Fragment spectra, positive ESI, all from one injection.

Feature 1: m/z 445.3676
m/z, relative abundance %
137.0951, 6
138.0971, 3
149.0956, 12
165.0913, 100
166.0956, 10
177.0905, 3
Tentative composition C29H49O3+. Class: Prenol lipids. This scan alone may not settle the call. Retention time: 10.7 min.
Possible structures for C29H48O3 [M+H]+ (probability): Cc1c(C)c2c(c(C)c1O)CC(=O)C(C)(CCCC(C)CCCC(C)CCCC(C)C)O2, p=30%; Cc1c(C)c2c(c(C=O)c1O)CCC(C)(CCCC(C)CCCC(C)CCCC(C)C)O2, p=6%; CC(=CCc1c(C)c(O)c(C)c(C)c1O)C(=O)CCC(C)CCCC(C)CCCC(C)C, p=5%; not listed, p=59%
Peak assignments: 149.0956 C10H13O+; 165.0913 C10H13O2+

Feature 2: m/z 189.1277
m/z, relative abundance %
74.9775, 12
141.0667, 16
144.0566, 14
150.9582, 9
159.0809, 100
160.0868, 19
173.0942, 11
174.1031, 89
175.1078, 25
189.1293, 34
Tentative composition C13H17O+. The call may need more than this one scan. Retention time: 10.6 min.

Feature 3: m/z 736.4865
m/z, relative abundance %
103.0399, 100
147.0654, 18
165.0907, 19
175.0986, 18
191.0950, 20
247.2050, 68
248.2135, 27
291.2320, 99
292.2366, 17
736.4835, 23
Tentative composition C37H70NO13+. Retention time: 8.5 min.
Peak assignments: 103.0399 C4H7O3+; 147.0654 C6H11O4+; 165.0907 C10H13O2+; 175.0986 C11H13NO+•; 191.0950 C11H13NO2+•; 247.2050 C17H27O+; 248.2135 C17H28O+•; 291.2320 C19H31O2+; 736.4835 C37H70NO13+ precursor

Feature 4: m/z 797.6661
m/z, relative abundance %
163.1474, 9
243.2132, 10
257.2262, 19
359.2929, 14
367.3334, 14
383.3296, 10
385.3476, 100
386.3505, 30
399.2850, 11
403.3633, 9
No formula scored well. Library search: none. Retention time: 8.1 min.

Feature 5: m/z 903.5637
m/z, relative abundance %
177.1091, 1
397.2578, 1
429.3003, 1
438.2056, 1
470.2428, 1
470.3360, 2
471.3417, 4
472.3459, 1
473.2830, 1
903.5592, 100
No formula scored well. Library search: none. Retention time: 8.3 min.

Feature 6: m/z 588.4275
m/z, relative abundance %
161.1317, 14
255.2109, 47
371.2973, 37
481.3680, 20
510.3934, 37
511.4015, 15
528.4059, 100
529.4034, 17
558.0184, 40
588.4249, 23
Tentative composition C35H58NO6+. Retention time: 8.9 min.
Peak assignments: 255.2109 C19H27+; 481.3680 C32H49O3+; 510.3934 C33H52NO3+ (C2H6O3 lost); 511.4015 C30H55O6+ (C5H3N lost); 528.4059 C33H54NO4+ (C2H4O2 lost); 588.4249 C35H58NO6+ precursor

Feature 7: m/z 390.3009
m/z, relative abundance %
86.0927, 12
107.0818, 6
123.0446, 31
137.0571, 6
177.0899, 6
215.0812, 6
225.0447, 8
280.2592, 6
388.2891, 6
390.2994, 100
Tentative composition C24H40NO3+. Retention time: 8.3 min.

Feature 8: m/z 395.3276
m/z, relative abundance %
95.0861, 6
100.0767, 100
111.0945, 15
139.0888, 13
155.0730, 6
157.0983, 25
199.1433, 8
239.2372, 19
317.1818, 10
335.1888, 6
Tentative composition C23H43N2O3+. Retention time: 9.8 min.
Peak assignments: 95.0861 C7H11+; 100.0767 C5H10NO+; 157.0983 C7H13N2O2+; 199.1433 C10H19N2O2+; 239.2372 C16H31O+

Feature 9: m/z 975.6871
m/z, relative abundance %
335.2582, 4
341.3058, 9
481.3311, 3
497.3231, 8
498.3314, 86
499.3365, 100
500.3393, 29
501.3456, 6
Tentative composition C58H96NaO10+. Class: Prenol lipids. Retention time: 8.6 min.
Peak assignments: 335.2582 C21H35O3+; 341.3058 C21H41O3+

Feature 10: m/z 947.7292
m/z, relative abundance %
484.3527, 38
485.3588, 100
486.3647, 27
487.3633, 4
Tentative composition C58H100NaO8+. Another ion of the same compound would help confirm this. Retention time: 10.0 min.
Peak assignments: 485.3588 C29H50NaO4+

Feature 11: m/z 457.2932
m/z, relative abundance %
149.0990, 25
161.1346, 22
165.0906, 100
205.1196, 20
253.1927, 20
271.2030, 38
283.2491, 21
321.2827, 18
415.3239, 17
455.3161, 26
No formula scored well. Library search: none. Retention time: 8.7 min.

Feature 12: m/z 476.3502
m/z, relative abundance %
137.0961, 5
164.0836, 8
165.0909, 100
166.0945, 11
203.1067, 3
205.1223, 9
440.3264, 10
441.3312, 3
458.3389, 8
Formula candidates: C27H46N3O4+ 0.55. The first would be C27H45N3O4 as [M+H]+. Assuming C27H46N3O4+: fragments: 458.3389 C27H44N3O3+, 440.3264 C27H42N3O2+, 205.1223 C13H17O2+, 165.0909 C10H13O2+, 137.0961 C9H13O+. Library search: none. Retention time: 8.6 min.

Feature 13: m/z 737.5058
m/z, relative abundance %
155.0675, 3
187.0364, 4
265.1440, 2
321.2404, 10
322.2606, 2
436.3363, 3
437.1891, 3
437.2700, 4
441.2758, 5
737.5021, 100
No formula scored well. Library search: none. Retention time: 8.8 min.

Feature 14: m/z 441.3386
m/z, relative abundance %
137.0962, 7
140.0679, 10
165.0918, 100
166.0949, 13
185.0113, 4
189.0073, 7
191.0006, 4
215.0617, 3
Tentative composition C29H45O3+. This scan alone may not settle the call. Retention time: 8.6 min.
Peak assignments: 137.0962 C9H13O+; 165.0918 C10H13O2+

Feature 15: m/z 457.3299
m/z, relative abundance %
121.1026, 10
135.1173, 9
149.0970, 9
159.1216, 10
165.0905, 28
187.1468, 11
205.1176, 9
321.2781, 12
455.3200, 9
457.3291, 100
Fragments with one fitting formula: 149.0970 C10H13O+, 135.1173 C10H15+. No formula scored well. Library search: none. Retention time: 7.9 min.

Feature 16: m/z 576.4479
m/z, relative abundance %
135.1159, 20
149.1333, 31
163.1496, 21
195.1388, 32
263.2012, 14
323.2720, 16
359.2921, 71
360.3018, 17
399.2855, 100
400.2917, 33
Fragments with one fitting formula: 149.1333 C11H17+. No formula scored well. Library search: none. Retention time: 8.1 min.

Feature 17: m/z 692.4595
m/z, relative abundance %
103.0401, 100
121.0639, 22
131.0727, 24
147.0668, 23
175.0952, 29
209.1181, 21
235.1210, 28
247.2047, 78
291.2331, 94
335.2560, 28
Tentative composition C35H66NO12+. Another ion of the same compound would help confirm this. Retention time: 8.5 min.
Peak assignments: 103.0401 C4H7O3+; 209.1181 C12H17O3+; 235.1210 C13H17NO3+•; 247.2047 C17H27O+; 291.2331 C19H31O2+

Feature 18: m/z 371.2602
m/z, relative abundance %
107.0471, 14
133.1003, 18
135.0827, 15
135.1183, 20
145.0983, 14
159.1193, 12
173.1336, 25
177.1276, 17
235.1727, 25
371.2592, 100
The ion is C24H35O3+. Retention time: 8.1 min.

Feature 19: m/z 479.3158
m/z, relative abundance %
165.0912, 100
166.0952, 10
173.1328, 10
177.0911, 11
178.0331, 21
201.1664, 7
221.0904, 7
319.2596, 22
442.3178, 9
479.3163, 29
Fragments with one fitting formula: 173.1328 C13H17+. No formula scored well. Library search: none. Retention time: 9.6 min.

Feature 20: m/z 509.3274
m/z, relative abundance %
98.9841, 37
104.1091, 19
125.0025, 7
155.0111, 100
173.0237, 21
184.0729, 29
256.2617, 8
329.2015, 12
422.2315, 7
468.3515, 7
No formula scored well. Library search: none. Retention time: 8.9 min.

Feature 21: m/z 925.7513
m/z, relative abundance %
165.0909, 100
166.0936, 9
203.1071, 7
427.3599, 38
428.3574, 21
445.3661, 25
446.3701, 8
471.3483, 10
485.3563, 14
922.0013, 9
Tentative composition C58H101O8+. Retention time: 10.1 min.
Peak assignments: 165.0909 C10H13O2+; 203.1071 C13H15O2+; 427.3599 C29H47O2+; 445.3661 C29H49O3+; 471.3483 C30H47O4+

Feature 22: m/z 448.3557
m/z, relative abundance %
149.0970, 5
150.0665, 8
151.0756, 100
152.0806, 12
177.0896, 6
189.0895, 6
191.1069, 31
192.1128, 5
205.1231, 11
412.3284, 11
Fragments with one fitting formula: 149.0970 C10H13O+. Formula candidates: C26H46N3O3+ 0.16. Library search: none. Retention time: 8.3 min.

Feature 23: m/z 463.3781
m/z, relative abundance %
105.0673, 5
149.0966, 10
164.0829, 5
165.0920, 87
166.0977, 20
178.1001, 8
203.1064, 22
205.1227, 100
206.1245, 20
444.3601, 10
Tentative composition C29H51O4+. Class: Prenol lipids. Retention time: 10.1 min.
Possible structures for C29H50O4 [M+H]+ (probability): Cc1c(C)c2c(c(C)c1O)CCC(C)(CCCC(C)CCCC(C)(O)CCCC(C)(C)O)O2, p=14%; Cc1c(C)c2c(c(C)c1O)CC(OO)C(C)(CCCC(C)CCCC(C)CCCC(C)C)O2, p=6%; CC1=C(C)C(=O)C(CCC(C)(O)CCCC(C)CCCC(C)CCCC(C)CO)=C(C)C1=O, p=5%; CC1=C(C)C(=O)C(CCC(C)(O)CCCC(C)CCCC(C)CCCC(C)(C)O)=C(C)C1=O, p=4%; Cc1c(C)c2c(c(C)c1O)CCC(C)(CCCC(C)CC(O)CC(C)CCCC(C)(C)O)O2, p=4%; not listed, p=67%
Peak assignments: 149.0966 C10H13O+; 165.0920 C10H13O2+; 203.1064 C13H15O2+; 205.1227 C13H17O2+; 444.3601 C29H48O3+•

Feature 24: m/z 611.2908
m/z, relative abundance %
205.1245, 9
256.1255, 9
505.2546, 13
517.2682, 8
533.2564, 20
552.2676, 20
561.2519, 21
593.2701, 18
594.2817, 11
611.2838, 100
No formula scored well. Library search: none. Retention time: 10.6 min.

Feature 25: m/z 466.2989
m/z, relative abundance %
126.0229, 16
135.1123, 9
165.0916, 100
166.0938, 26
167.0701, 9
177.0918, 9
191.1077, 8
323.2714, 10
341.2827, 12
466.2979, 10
Tentatively Taurolithocholic acid, CC(CCC(=O)NCCS(=O)(=O)O)C1CCC2C3CCC4CC(O)CCC4(C)C3CCC12C or a related isomer (C26H45NO5S, [M+H-H2O]+). Retention time: 9.7 min.
Possible structures for C26H45NO5S [M+H-H2O]+ (probability): Taurolithocholic acid, CC(CCC(=O)NCCS(=O)(=O)O)C1CCC2C3CCC4CC(O)CCC4(C)C3CCC12C, p=28%; not listed, p=72%
Peak assignments: 126.0229 C2H8NO3S+; 165.0916 C10H13O2+; 167.0701 C9H11O3+; 177.0918 C11H13O2+; 191.1077 C12H15O2+; 341.2827 C24H37O+; 466.2979 C26H44NO4S+ precursor

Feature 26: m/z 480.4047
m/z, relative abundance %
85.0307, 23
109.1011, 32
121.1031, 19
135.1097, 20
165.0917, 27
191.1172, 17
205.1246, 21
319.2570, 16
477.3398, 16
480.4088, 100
Tentative composition C29H54NO4+. Some main peaks are unassigned, so the spectrum may be mixed. Retention time: 10.4 min.

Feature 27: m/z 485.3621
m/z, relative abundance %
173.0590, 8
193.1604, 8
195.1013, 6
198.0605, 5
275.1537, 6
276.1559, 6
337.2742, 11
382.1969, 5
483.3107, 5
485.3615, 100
Tentative composition C31H49O4+. This scan alone may not settle the call. Retention time: 8.0 min.

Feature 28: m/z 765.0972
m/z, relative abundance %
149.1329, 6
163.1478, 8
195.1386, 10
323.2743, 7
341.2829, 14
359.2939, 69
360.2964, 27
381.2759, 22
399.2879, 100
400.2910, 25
Fragments with one fitting formula: 163.1478 C12H19+, 149.1329 C11H17+. No formula scored well. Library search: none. Retention time: 8.1 min.

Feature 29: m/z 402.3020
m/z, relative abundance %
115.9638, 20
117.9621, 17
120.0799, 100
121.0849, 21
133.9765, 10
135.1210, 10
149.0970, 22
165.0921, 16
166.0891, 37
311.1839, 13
The ion is C25H40NO3+. Retention time: 10.3 min.

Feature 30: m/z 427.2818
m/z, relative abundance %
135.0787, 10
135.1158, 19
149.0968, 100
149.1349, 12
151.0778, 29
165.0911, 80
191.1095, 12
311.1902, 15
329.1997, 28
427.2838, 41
Fragments with one fitting formula: 149.0968 C10H13O+. No formula scored well. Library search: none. Retention time: 9.6 min.

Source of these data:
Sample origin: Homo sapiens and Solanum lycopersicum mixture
MS platform: maXis
Preparation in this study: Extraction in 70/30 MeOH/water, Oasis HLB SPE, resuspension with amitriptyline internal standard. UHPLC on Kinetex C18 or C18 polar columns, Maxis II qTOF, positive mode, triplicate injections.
Extract: 70/30 methanol/water, SPE Oasis HLB
Serum percent: 0
Material: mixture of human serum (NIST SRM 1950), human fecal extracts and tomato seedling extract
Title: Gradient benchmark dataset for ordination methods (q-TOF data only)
